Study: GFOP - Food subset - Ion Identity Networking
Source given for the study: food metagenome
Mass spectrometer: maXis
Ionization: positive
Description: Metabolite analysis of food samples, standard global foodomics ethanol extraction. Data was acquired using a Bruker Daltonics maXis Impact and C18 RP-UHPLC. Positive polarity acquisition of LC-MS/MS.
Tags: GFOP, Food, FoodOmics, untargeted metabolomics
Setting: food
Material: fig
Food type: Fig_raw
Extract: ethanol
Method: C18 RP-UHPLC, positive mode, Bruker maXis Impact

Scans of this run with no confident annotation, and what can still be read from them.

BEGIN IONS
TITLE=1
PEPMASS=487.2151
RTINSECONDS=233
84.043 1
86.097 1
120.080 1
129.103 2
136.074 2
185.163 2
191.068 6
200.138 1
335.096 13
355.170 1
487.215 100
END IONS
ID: Low-mass fragments fit 120.080 C8H10N+, 86.097 C5H12N+.

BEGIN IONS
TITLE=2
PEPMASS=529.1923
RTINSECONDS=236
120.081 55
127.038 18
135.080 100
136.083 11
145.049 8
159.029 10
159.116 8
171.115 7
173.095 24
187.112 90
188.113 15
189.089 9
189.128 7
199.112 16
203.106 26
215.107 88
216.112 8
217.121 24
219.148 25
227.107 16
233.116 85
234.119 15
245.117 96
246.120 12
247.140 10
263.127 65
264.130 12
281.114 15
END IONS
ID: Low-mass fragments fit 120.081 C8H10N+. Often a marker: 120.081 (phenylalanine immonium); isomers are possible.

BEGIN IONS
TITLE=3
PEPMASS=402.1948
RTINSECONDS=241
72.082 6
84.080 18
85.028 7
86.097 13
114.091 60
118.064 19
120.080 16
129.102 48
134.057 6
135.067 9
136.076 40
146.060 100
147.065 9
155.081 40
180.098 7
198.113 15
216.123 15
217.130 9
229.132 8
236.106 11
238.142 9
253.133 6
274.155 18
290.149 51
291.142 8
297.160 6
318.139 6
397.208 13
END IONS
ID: Low-mass fragments fit 136.076 C8H10NO+, 129.102 C6H13N2O+, 120.080 C8H10N+, 86.097 C5H12N+, 85.028 C4H5O2+. Often a marker: 136.076 (tyrosine immonium), 120.080 (phenylalanine immonium); isomers are possible.

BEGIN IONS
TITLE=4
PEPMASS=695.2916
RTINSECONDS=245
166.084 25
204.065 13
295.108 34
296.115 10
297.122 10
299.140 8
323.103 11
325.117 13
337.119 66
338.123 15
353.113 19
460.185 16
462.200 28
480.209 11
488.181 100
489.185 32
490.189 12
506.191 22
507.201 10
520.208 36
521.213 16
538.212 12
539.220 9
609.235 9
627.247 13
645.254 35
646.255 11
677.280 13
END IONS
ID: Precursor loses H2O to 677.280. Tentative formulas, best first: C35H43N4O11+ 0.15.

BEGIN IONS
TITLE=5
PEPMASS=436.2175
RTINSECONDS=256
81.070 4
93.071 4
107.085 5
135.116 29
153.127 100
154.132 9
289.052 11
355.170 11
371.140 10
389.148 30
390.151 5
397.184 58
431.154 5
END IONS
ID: C19H34NO10+; most likely C19H30O10 as [M+NH4]+. No structure assigned. (p = 0.89).
Assigned peaks: m/z 153.127 C10H17O+; m/z 135.116 C10H15+; m/z 107.085 C8H11+; m/z 81.070 C6H9+

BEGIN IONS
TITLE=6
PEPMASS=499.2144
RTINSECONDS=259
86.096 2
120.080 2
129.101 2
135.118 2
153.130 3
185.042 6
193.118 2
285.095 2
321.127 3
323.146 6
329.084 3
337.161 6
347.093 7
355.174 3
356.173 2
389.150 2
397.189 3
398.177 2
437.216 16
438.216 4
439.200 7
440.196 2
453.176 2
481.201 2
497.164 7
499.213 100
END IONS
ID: Precursor loses C6H10O5 to 337.161. Low-mass fragments fit 120.080 C8H10N+, 86.096 C5H12N+. Often a marker: 120.080 (phenylalanine immonium); isomers are possible.

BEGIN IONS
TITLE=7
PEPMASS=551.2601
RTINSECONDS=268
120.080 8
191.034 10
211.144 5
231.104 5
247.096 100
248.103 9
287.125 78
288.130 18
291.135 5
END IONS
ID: Ion formula probably C30H40NaO8+. This scan alone may not settle the call. (p = 0.87).
Assigned peaks: m/z 291.135 C18H20NaO2+; m/z 287.125 C15H20NaO4+; m/z 247.096 C14H15O4+; m/z 191.034 C10H7O4+

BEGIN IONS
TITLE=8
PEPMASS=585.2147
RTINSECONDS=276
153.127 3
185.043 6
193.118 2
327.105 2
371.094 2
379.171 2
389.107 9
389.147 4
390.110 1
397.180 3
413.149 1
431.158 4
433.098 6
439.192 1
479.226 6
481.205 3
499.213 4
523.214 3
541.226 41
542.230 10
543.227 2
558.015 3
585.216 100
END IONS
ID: C25H38NaO14+; most likely C25H38O14 as [M+Na]+. No structure assigned. (p = 0.78).
Assigned peaks: m/z 585.216 C25H38NaO14+ precursor; m/z 541.226 C24H38NaO12+ (CO2 lost); m/z 523.214 C24H36NaO11+ (CH2O3 lost); m/z 499.213 C22H36NaO11+ (C3H2O3 lost); m/z 479.226 C23H36NaO9+ (C2H2O5 lost); m/z 433.098 C17H21O13+ (C8H17NaO lost); m/z 379.171 C18H28NaO7+; m/z 371.094 C14H20NaO10+; m/z 327.105 C13H20NaO8+; m/z 153.127 C10H17O+

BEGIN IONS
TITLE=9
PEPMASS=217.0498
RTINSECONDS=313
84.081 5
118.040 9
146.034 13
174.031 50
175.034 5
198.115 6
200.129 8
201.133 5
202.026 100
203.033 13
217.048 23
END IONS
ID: Likely Bergapten, COc1c2ccoc2cc2oc(=O)ccc12 or a close isomer (C12H8O4, [M+H]+). Class: Coumarins and derivatives. (p = 0.74).
Assigned peaks: m/z 217.048 C12H9O4+ precursor; m/z 202.026 C11H6O4+•; m/z 174.031 C10H6O3+•
Candidates for C12H8O4 [M+H]+, with the chance of each: Bergapten, COc1c2ccoc2cc2oc(=O)ccc12: 46%; methoxsalen, COc1c2occc2cc2ccc(=O)oc12: 6%; 4-methoxyfuro[2,3-f]chromen-7-one, COc1cc2oc(=O)ccc2c2occc12: 6%; none of these: 42%

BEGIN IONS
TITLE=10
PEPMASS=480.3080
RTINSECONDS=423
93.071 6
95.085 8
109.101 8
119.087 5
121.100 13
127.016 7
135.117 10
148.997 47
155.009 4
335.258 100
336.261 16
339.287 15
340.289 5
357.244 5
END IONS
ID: Ion formula C23H47NO7P+; adduct and structure open. This scan alone may not settle the call. (p = 0.95).
Assigned peaks: m/z 335.258 C21H35O3+ (C2H12NO4P lost); m/z 135.117 C10H15+; m/z 127.016 C2H8O4P+; m/z 121.100 C9H13+; m/z 109.101 C8H13+; m/z 95.085 C7H11+

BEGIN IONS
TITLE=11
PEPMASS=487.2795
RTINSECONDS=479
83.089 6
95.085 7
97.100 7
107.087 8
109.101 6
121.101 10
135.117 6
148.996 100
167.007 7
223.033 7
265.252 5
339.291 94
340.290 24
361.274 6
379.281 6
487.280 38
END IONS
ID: C23H45NaO7P+; most likely C23H45O7P as [M+Na]+. No structure assigned. Class: Glycerophospholipids. This scan alone may not settle the call. (p = 0.89).
Assigned peaks: m/z 487.280 C23H45NaO7P+ precursor; m/z 379.281 C21H40NaO4+ (C2H5O3P lost); m/z 265.252 C18H33O+; m/z 167.007 C2H9NaO5P+; m/z 148.996 C2H7NaO4P+; m/z 135.117 C10H15+; m/z 121.101 C9H13+; m/z 109.101 C8H13+; m/z 95.085 C7H11+
Candidates for C23H45O7P [M+Na]+, with the chance of each: CCCCCCCCC=CCCCCCCCC(=O)OCC(O)COP(=O)(O)OCC: 37%; CCCCCCCCC=CCCCCCCCC(=O)OCC(O)COP(=O)(OC)OC: 20%; none of these: 43%

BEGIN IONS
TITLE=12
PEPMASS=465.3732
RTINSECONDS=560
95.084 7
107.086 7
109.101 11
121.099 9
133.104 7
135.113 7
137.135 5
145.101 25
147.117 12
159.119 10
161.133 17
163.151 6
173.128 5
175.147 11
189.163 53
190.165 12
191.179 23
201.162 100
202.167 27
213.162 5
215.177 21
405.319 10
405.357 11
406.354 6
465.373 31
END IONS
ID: Ion formula C32H49O2+; adduct and structure open. This scan alone may not settle the call.
